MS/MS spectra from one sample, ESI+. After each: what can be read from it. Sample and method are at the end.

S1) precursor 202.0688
SMALL [0-15%]: 59.9499 75.0447 [C3H7O2+ loss of C3H6NNaO3] 75.9743 80.9483 82.0267 [C2H5NNaO+ loss of C4H8O4] 82.9454 84.0446 [C4H6NO+ loss of C2H7NaO4] 98.0602 [C5H8NO+ loss of CH5NaO4] 100.0398 [C4H6NO2+ loss of C2H7NaO3] 112.0373 [C3H7NNaO2+ loss of C3H6O3] 113.0218 [C3H6NaO3+ loss of C3H7NO2] 114.0551 [C5H8NO2+ loss of CH5NaO3] 120.0242 142.0496 [C6H8NO3+ loss of H5NaO2] 196.9573 | LARGE [15-100%]: 97.0080 143.0319 [C4H8NaO4+ loss of C2H5NO] 148.0183 202.0688 [C6H13NNaO5+ precursor]
Interpretation: Best ion formula, uncertain: C6H13NNaO5+. The call may need more than this one scan. Estimated probability 0.78. Elutes at 38 s.
Chance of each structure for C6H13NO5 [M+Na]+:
Glucosamine, NC1C(O)OC(CO)C(O)C1O 0.26
2-amino-3,4,5,6-tetrahydroxyhexanal, NC(C=O)C(O)C(O)C(O)CO 0.07
6-iminohexane-1,2,3,4,5-pentol, N=CC(O)C(O)C(O)C(O)CO 0.03
not listed 0.64

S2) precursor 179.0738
SMALL [0-15%]: 55.0550 [C4H7+ loss of C3H8O3S] 57.0343 [C3H5O+ loss of C4H10O2S] 63.0270 [C2H7S+ loss of C5H8O3] 75.0447 [C3H7O2+ loss of C4H8OS] 89.0238 [C3H5O3+ loss of C4H10S] 99.0445 [C5H7O2+ loss of C2H8OS] 133.1013 161.0961 | LARGE [15-100%]: 85.0289 [C4H5O2+ loss of C3H10OS] 117.0549 [C5H9O3+ loss of C2H6S]
Interpretation: Likely (4-carboxy-3-hydroxybutyl)-dimethylsulfanium, C[S+](C)CCC(O)CC(=O)O or a close isomer (C7H15O3S, [M]+). Estimated probability 0.89. Elutes at 40 s.

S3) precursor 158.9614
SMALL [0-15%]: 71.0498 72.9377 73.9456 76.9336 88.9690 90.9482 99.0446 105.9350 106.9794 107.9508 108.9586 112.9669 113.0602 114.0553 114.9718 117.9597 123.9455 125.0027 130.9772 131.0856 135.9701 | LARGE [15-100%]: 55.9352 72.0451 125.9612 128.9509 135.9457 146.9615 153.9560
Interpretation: Reads as iron adduct ion (FeC3H5NO3+). Estimated probability 0.97. Elutes at 28 s.

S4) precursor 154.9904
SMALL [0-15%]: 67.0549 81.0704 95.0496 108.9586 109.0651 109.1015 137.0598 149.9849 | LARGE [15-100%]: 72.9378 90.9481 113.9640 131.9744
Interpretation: Reads as inorganic or metal-containing ion. Estimated probability 0.80. Elutes at 29 s.

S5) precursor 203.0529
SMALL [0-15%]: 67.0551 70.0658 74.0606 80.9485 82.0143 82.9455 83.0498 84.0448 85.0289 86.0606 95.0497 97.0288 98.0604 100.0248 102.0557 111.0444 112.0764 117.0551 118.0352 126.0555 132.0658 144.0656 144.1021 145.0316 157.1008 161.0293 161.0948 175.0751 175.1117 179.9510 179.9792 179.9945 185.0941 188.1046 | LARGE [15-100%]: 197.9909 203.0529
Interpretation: Best ion formula, uncertain: C6H12NaO6+. Elutes at 40 s.

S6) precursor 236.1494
SMALL [0-15%]: 57.0343 [C3H5O+ loss of C7H17NO4] 58.0659 [C3H8N+ loss of C7H14O5] 60.0453 [C2H6NO+ loss of C8H16O4] 60.0816 [C3H10N+ loss of C7H12O5] 73.0290 [C3H5O2+ loss of C7H17NO3] 74.0607 [C3H8NO+ loss of C7H14O4] 75.0446 [C3H7O2+ loss of C7H15NO3] 84.0449 [C4H6NO+ loss of C6H16O4] 85.0287 [C4H5O2+ loss of C6H17NO3] 86.0606 [C4H8NO+ loss of C6H14O4] 87.0445 [C4H7O2+ loss of C6H15NO3] 96.0449 [C5H6NO+ loss of C5H16O4] 97.0287 [C5H5O2+ loss of C5H17NO3] 98.0602 [C5H8NO+ loss of C5H14O4] 99.0444 [C5H7O2+ loss of C5H15NO3] 100.0761 [C5H10NO+ loss of C5H12O4] 100.1125 [C6H14N+ loss of C4H8O5] 103.0393 [C4H7O3+ loss of C6H15NO2] 104.1072 [C5H14NO+ loss of C5H8O4] 116.0708 [C5H10NO2+ loss of C5H12O3] 126.0551 [C6H8NO2+ loss of C4H14O3] 128.0711 [C6H10NO2+ loss of C4H12O3] 138.0551 [C7H8NO2+ loss of C3H14O3] 140.0706 [C7H10NO2+ loss of C3H12O3] 141.0547 [C7H9O3+ loss of C3H13NO2] 144.0654 144.1021 [C7H14NO2+ loss of C3H8O3] 158.0815 [C7H12NO3+ loss of C3H10O2] 168.0651 186.0762 186.1123 [C9H16NO3+ loss of CH6O2] 200.0918 204.0865 204.1225 218.1019 | LARGE [15-100%]: 236.1493 [C10H22NO5+ precursor]
Interpretation: Best ion formula, uncertain: C10H22NO5+. The call may need more than this one scan. Estimated probability 0.79. Elutes at 40 s.
Chance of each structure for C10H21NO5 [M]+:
C[N+](C)(C)C(CCOCC(O)CO)C(=O)[O-] 0.30
not listed 0.70

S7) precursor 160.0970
SMALL [0-15%]: 56.0503 [C3H6N+ loss of C4H8O3] 58.0659 [C3H8N+ loss of C4H6O3] 59.0374 59.0499 [C3H7O+ loss of C4H7NO2] 60.0452 [C2H6NO+ loss of C5H8O2] 70.0295 [C3H4NO+ loss of C4H10O2] 70.0658 [C4H8N+ loss of C3H6O3] 72.0451 [C3H6NO+ loss of C4H8O2] 73.0654 [C4H9O+ loss of C3H5NO2] 82.0657 [C5H8N+ loss of C2H6O3] 83.0497 [C5H7O+ loss of C2H7NO2] 84.0813 [C5H10N+ loss of C2H4O3] 85.0289 [C4H5O2+ loss of C3H9NO] 88.0762 [C4H10NO+ loss of C3H4O2] 97.0654 [C6H9O+ loss of CH5NO2] 99.0445 [C5H7O2+ loss of C2H7NO] 100.0761 [C5H10NO+ loss of C2H4O2] 101.0836 110.0604 [C6H8NO+ loss of CH6O2] 112.0760 [C6H10NO+ loss of CH4O2] 113.9640 114.0917 [C6H12NO+ loss of CH2O2] 116.0710 [C5H10NO2+ loss of C2H4O] 118.9915 128.0708 [C6H10NO2+ loss of CH4O] 131.9743 137.0022 142.0864 [C7H12NO2+ loss of H2O] | LARGE [15-100%]: 74.0607 [C3H8NO+ loss of C4H6O2] 84.0450 [C4H6NO+ loss of C3H8O2] 86.0606 [C4H8NO+ loss of C3H6O2] 87.0446 [C4H7O2+ loss of C3H7NO] 98.0605 [C5H8NO+ loss of C2H6O2] 101.0714 102.0554 [C4H8NO2+ loss of C3H6O] 160.0969 [C7H14NO3+ precursor]
Interpretation: Ion formula C7H14NO3+; adduct and structure open. May be an in-source fragment. Estimated probability 1.00. Elutes at 38 s.

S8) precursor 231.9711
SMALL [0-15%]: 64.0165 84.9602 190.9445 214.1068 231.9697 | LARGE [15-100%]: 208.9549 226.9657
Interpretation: Reads as inorganic or metal-containing ion. Estimated probability 0.80. Elutes at 36 s.

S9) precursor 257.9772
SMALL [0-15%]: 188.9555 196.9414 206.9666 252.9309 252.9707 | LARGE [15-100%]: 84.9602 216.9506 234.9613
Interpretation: Reads as inorganic or metal-containing ion. Estimated probability 0.80. Elutes at 35 s.

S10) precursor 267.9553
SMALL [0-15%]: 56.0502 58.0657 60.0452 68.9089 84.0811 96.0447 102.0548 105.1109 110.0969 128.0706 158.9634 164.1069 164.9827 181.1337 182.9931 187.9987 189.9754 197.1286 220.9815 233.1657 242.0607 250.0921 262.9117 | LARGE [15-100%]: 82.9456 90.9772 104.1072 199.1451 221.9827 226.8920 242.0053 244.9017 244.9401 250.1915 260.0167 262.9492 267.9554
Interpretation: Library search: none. Formula: undetermined. Small ions: 58.0657 C3H8N+. Elutes at 36 s.

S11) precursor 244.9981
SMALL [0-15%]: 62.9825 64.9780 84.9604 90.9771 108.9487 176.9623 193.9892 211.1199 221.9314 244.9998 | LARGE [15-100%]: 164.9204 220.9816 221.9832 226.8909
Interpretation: Reads as inorganic or metal-containing ion. Estimated probability 0.80. Elutes at 36 s.

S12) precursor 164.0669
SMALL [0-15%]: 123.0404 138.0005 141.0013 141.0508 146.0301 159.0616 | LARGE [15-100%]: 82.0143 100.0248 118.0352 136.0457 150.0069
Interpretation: Reads as magnesium adduct ion (MgC6H10N3O+). Estimated probability 0.65. Elutes at 36 s.

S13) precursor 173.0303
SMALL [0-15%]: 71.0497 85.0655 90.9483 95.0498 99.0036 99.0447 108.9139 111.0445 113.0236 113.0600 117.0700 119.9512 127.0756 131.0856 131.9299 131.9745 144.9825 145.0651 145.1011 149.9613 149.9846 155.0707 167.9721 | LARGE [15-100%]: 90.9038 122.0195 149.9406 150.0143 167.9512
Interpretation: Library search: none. Formula: undetermined. Elutes at 30 s.

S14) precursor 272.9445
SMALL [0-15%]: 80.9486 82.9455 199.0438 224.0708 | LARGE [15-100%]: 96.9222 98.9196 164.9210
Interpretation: Reads as inorganic or metal-containing ion. Estimated probability 0.80. Elutes at 37 s.

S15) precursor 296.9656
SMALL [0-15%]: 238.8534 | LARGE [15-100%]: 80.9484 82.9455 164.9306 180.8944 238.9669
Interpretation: Reads as inorganic or metal-containing ion. Estimated probability 0.80. Elutes at 37 s.

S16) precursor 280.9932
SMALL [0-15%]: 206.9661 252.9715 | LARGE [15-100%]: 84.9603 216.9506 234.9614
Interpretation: Reads as inorganic or metal-containing ion. Estimated probability 0.80. Elutes at 35 s.

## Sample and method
Source given for the study: dissolved organic matter
Mass spectrometer: Q Exactive Plus
Preparation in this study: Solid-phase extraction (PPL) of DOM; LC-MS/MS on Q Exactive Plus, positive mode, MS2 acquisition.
This injection: material: dissolved organic matter, PPL extract
Dataset: NIOZ data for DOM interlaboratory study
MassIVE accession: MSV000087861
